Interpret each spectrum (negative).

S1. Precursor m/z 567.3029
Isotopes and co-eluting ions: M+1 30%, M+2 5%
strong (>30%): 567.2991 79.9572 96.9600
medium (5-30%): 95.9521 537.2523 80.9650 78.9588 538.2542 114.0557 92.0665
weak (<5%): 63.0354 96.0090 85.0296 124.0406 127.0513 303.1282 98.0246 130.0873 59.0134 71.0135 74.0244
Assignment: By mass alone: 127.0513 C5H7N2O2-, 124.0406 C6H6NO2-, 114.0557 C5H8NO2-, 96.0090 C4H2NO2-, 85.0296 C4H5O2-. No confident formula. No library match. Retention time: 5.3 min. CE 77.

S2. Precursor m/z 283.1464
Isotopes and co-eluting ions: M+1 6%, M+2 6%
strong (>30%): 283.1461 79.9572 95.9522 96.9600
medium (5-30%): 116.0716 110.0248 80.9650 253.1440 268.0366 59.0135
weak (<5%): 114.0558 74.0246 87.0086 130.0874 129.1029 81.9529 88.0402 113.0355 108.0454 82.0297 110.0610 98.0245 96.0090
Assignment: By mass alone: 130.0874 C6H12NO2-, 129.1029 C6H13N2O-, 116.0716 C5H10NO2-, 114.0558 C5H8NO2-, 110.0248 C5H4NO2-, 74.0246 C2H4NO2-, 59.0135 C2H3O2-. No confident formula. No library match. Retention time: 5.4 min. CE 77.

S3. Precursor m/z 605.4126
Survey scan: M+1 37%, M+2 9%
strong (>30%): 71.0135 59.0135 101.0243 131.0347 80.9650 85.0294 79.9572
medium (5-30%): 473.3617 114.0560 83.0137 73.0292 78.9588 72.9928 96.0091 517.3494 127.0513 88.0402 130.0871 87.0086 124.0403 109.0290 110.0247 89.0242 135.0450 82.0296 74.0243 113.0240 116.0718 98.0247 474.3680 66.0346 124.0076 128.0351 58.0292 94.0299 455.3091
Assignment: By mass alone: 131.0347 C5H7O4-, 130.0871 C6H12NO2-, 128.0351 C5H6NO3-, 127.0513 C5H7N2O2-, 124.0403 C6H6NO2-, 116.0718 C5H10NO2-, 114.0560 C5H8NO2-, 113.0240 C5H5O3-, 110.0247 C5H4NO2-, 101.0243 C4H5O3-, 98.0247 C4H4NO2-, 96.0091 C4H2NO2-, 94.0299 C5H4NO-, 89.0242 C3H5O3-, 88.0402 C3H6NO2-, 87.0086 C3H3O3-, 85.0294 C4H5O2-, 83.0137 C4H3O2-, 82.0296 C4H4NO-, 74.0243 C2H4NO2-, 73.0292 C3H5O2-, 72.9928 C2HO3-, 71.0135 C3H3O2-, 66.0346 C4H4N-, 59.0135 C2H3O2-, 58.0292 C2H4NO-. No confident formula. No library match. Retention time: 5.4 min. CE 77.

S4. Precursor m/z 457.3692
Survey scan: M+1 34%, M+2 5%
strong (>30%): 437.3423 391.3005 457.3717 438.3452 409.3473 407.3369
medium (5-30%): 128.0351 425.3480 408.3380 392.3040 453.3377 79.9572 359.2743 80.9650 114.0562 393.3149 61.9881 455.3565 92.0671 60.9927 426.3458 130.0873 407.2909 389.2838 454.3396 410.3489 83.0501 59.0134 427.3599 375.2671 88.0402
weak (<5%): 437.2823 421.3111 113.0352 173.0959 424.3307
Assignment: Ion formula C30H49O3-; adduct and structure open. Retention time: 5.4 min. CE 77.

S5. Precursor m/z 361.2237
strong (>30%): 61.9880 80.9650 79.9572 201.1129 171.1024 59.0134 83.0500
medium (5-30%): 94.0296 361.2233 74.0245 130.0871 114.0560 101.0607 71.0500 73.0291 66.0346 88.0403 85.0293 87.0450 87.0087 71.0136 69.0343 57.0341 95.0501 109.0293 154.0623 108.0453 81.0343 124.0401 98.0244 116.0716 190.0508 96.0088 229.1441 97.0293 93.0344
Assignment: Best ion formula, uncertain: C18H33O7-. This ion alone may not settle the call. Some main peaks are unassigned, so the spectrum may be mixed. The spectrum may be mixed. Retention time: 5.4 min. CE 77.

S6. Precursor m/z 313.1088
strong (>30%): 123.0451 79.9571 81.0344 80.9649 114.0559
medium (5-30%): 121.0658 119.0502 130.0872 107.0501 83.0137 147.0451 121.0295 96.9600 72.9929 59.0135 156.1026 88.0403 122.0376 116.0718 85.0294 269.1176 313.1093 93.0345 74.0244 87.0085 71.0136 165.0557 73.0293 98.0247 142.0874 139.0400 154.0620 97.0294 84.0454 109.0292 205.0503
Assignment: By mass alone: 156.1026 C8H14NO2-, 154.0620 C6H8N3O2-, 142.0874 C7H12NO2-, 139.0400 C7H7O3-, 130.0872 C6H12NO2-, 123.0451 C7H7O2-, 121.0658 C8H9O-, 116.0718 C5H10NO2-, 114.0559 C5H8NO2-, 109.0292 C6H5O2-, 107.0501 C7H7O-, 98.0247 C4H4NO2-, 97.0294 C5H5O2-, 93.0345 C6H5O-, 88.0403 C3H6NO2-, 87.0085 C3H3O3-, 85.0294 C4H5O2-, 84.0454 C4H6NO-, 83.0137 C4H3O2-, 81.0344 C5H5O-, 74.0244 C2H4NO2-, 73.0293 C3H5O2-, 72.9929 C2HO3-, 71.0136 C3H3O2-, 59.0135 C2H3O2-. Tentative formulas, best first: C11H17N6O3S- 0.09. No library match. The spectrum may be mixed. Retention time: 5.4 min. CE 77.

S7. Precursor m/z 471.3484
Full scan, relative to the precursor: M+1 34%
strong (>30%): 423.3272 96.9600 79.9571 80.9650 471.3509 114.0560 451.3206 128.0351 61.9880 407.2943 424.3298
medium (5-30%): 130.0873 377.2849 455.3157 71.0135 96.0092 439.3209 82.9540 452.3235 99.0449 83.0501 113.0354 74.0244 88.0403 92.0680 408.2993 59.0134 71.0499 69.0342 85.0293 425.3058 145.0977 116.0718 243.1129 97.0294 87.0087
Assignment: Precursor loses CH4O to 439.3209, C2H6O to 425.3058. By mass alone: 145.0977 C6H13N2O2-, 130.0873 C6H12NO2-, 128.0351 C5H6NO3-, 116.0718 C5H10NO2-, 114.0560 C5H8NO2-, 113.0354 C4H5N2O2-, 99.0449 C5H7O2-, 97.0294 C5H5O2-, 96.0092 C4H2NO2-, 88.0403 C3H6NO2-, 87.0087 C3H3O3-, 85.0293 C4H5O2-, 83.0501 C5H7O-, 74.0244 C2H4NO2-, 71.0499 C4H7O-, 71.0135 C3H3O2-, 69.0342 C4H5O-, 59.0134 C2H3O2-. Often a marker: 74.0244 (glycinate); isomers are possible. No confident formula. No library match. Retention time: 5.4 min. CE 77.

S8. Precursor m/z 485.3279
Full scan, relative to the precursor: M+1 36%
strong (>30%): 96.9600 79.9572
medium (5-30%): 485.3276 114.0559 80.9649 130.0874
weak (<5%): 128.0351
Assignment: By mass alone: 130.0874 C6H12NO2-, 114.0559 C5H8NO2-. No confident formula. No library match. Retention time: 5.3 min. CE 77.

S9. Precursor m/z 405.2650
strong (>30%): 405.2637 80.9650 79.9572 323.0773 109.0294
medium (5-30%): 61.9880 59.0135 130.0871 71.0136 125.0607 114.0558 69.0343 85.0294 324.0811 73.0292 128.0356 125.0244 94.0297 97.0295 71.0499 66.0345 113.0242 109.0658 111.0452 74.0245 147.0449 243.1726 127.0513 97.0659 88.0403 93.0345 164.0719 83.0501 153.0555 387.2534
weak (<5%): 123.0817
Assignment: By mass alone: 153.0555 C8H9O3-, 130.0871 C6H12NO2-, 128.0356 C5H6NO3-, 127.0513 C5H7N2O2-, 125.0607 C7H9O2-, 125.0244 C6H5O3-, 123.0817 C8H11O-, 114.0558 C5H8NO2-, 113.0242 C5H5O3-, 111.0452 C6H7O2-, 109.0658 C7H9O-, 109.0294 C6H5O2-, 97.0659 C6H9O-, 97.0295 C5H5O2-, 94.0297 C5H4NO-, 93.0345 C6H5O-, 88.0403 C3H6NO2-, 85.0294 C4H5O2-, 83.0501 C5H7O-, 74.0245 C2H4NO2-, 73.0292 C3H5O2-, 71.0499 C4H7O-, 71.0136 C3H3O2-, 69.0343 C4H5O-, 66.0345 C4H4N-, 59.0135 C2H3O2-. No confident formula. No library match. The spectrum may be mixed. Retention time: 5.3 min. CE 77.

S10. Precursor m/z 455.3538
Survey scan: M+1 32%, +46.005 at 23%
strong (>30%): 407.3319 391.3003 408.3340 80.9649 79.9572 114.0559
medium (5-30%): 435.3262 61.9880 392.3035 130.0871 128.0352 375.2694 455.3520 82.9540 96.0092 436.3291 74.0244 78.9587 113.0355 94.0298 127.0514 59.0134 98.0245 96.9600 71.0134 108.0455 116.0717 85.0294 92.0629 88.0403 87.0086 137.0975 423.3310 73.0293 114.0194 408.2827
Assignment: Ion formula C30H47O3-; adduct and structure open. Some main peaks are unassigned, so the spectrum may be mixed. Retention time: 5.4 min. CE 77.

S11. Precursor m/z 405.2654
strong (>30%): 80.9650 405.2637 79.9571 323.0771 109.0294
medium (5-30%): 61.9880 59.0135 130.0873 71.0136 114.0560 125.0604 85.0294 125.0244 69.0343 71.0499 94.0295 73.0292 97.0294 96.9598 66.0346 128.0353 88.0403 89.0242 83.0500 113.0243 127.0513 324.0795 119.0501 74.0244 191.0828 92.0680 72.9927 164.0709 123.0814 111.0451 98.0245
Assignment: By mass alone: 130.0873 C6H12NO2-, 128.0353 C5H6NO3-, 127.0513 C5H7N2O2-, 125.0604 C7H9O2-, 125.0244 C6H5O3-, 123.0814 C8H11O-, 114.0560 C5H8NO2-, 113.0243 C5H5O3-, 111.0451 C6H7O2-, 109.0294 C6H5O2-, 98.0245 C4H4NO2-, 97.0294 C5H5O2-, 94.0295 C5H4NO-, 89.0242 C3H5O3-, 88.0403 C3H6NO2-, 85.0294 C4H5O2-, 83.0500 C5H7O-, 74.0244 C2H4NO2-, 73.0292 C3H5O2-, 72.9927 C2HO3-, 71.0499 C4H7O-, 71.0136 C3H3O2-, 69.0343 C4H5O-, 66.0346 C4H4N-, 59.0135 C2H3O2-. No confident formula. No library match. The spectrum may be mixed. Retention time: 5.3 min. CE 77.

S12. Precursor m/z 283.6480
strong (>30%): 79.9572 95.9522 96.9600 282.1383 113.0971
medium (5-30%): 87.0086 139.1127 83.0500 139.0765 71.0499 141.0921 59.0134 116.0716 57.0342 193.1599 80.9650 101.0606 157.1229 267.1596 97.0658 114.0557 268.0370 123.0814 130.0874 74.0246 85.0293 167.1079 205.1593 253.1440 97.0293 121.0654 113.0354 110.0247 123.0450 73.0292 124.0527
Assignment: By mass alone: 83.0500 C5H7O-, 74.0246 C2H4NO2-, 73.0292 C3H5O2-, 71.0499 C4H7O-, 59.0134 C2H3O2-, 57.0342 C3H5O-. No confident formula. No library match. The spectrum may be mixed. Retention time: 5.4 min. CE 77.

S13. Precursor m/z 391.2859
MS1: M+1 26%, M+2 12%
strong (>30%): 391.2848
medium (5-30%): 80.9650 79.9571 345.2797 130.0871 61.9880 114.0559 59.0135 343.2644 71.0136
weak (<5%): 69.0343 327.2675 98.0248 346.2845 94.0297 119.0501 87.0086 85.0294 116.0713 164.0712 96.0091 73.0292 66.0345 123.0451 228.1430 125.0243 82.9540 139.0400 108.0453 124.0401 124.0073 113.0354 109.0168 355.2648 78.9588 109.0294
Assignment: Precursor loses 2 H2O to 355.2648, CH2O2 to 345.2797. By mass alone: 139.0400 C7H7O3-, 130.0871 C6H12NO2-, 125.0243 C6H5O3-, 124.0401 C6H6NO2-, 123.0451 C7H7O2-, 116.0713 C5H10NO2-, 114.0559 C5H8NO2-, 113.0354 C4H5N2O2-, 109.0294 C6H5O2-, 108.0453 C6H6NO-, 98.0248 C4H4NO2-, 96.0091 C4H2NO2-, 94.0297 C5H4NO-, 87.0086 C3H3O3-, 85.0294 C4H5O2-, 73.0292 C3H5O2-, 71.0136 C3H3O2-, 69.0343 C4H5O-, 66.0345 C4H4N-, 59.0135 C2H3O2-. No confident formula. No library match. Retention time: 5.4 min. CE 77.

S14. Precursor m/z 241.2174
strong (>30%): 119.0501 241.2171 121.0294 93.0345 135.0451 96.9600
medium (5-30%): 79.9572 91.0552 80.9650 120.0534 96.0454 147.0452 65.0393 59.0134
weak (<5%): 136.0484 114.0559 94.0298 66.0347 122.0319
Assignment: Likely formula C15H30O2 ([M-H]-, ion C15H29O2-). The spectrum may be mixed. Retention time: 5.4 min. CE 77.

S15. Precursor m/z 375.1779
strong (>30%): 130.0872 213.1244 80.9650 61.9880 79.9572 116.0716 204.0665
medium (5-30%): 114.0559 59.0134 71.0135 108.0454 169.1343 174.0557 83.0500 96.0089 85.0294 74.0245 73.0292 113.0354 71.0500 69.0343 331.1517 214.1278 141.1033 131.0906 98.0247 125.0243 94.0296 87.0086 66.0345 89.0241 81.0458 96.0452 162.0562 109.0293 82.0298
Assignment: Tentative formulas, best first: C17H31N2O3S2- 0.79. If C17H31N2O3S2-: fragment formulas: 331.1517 C15H27N2O2S2-, 213.1244 C10H17N2O3-, 204.0665 C11H10NO3-, 174.0557 C10H8NO2-, 169.1343 C9H17N2O-, 162.0562 C9H8NO2-, 141.1033 C7H13N2O-, 130.0872 C6H12NO2-, 125.0243 C6H5O3-, 116.0716 C5H10NO2-, 114.0559 C5H8NO2-, 113.0354 C4H5N2O2-, 109.0293 C6H5O2-, 108.0454 C6H6NO-, 98.0247 C4H4NO2-, 96.0452 C5H6NO-, 96.0089 C4H2NO2-, 94.0296 C5H4NO-, 89.0241 C3H5O3-, 87.0086 C3H3O3-, 85.0294 C4H5O2-, 83.0500 C5H7O-, 82.0298 C4H4NO-, 81.0458 C4H5N2-, 80.9650 HO3S-, 74.0245 C2H4NO2-, 73.0292 C3H5O2-, 71.0500 C4H7O-, 71.0135 C3H3O2-, 69.0343 C4H5O-, 66.0345 C4H4N-, 59.0134 C2H3O2-. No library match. The spectrum may be mixed. Retention time: 5.4 min. CE 77.

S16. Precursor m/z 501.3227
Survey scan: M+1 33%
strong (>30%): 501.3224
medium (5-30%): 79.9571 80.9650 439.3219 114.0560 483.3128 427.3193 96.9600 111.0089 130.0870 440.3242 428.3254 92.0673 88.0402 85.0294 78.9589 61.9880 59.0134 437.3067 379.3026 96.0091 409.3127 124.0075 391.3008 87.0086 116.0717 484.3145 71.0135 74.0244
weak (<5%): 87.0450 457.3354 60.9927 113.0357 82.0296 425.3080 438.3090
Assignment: Ion formula C30H45O6-; adduct and structure open. Retention time: 5.4 min. CE 77.

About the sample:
Study organism: Mus musculus
MS platform: Thermo Q Exactive Orbitrap
Sample metadata: chromatography: HILIC; Merck SeQuant ZIC-pHILIC (150 x 2.1mm,5um); material: Feces
Title: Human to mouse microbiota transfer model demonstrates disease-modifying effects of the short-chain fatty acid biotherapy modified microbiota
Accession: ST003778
